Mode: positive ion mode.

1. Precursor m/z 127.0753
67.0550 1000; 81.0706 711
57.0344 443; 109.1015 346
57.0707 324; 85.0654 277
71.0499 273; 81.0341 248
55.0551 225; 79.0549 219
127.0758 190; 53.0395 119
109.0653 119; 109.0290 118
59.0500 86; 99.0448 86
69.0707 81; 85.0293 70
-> Ion C7H11O2+, likely [M+H]+ of C7H10O2; structure open. Confidence 0.84. It comes off at 11 s.
Fragment ions: m/z 53.0395 C4H5+; m/z 55.0551 C4H7+; m/z 57.0344 C3H5O+; m/z 57.0707 C4H9+; m/z 59.0500 C3H7O+; m/z 67.0550 C5H7+; m/z 69.0707 C5H9+; m/z 71.0499 C4H7O+; m/z 79.0549 C6H7+; m/z 81.0341 C5H5O+; m/z 81.0706 C6H9+; m/z 85.0293 C4H5O2+; m/z 85.0654 C5H9O+; m/z 99.0448 C5H7O2+; m/z 109.0653 C7H9O+; m/z 127.0758 C7H11O2+ precursor

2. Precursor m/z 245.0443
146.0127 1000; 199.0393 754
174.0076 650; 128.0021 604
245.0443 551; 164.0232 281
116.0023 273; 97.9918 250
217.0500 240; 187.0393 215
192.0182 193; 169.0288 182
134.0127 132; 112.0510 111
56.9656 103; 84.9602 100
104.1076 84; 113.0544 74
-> Likely calcium adduct ion: CaC7H13N2O5+. Confidence 0.71. It comes off at 18 s.

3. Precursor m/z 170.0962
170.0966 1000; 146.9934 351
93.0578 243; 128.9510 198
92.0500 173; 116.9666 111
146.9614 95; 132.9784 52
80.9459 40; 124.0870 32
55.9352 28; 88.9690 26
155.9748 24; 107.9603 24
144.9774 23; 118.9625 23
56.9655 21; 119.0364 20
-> Composition C12H12N+; not identified further. It comes off at 22 s.

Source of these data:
Species: Mus musculus
Acquired on: Q Exactive Plus
Material: lung tissue
Health: influenza
Method: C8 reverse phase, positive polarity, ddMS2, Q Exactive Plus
Latitude and longitude as deposited: 35.19 N, 97.44 W
Extract: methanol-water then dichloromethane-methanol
Treatment: influenza A virus infection
Title: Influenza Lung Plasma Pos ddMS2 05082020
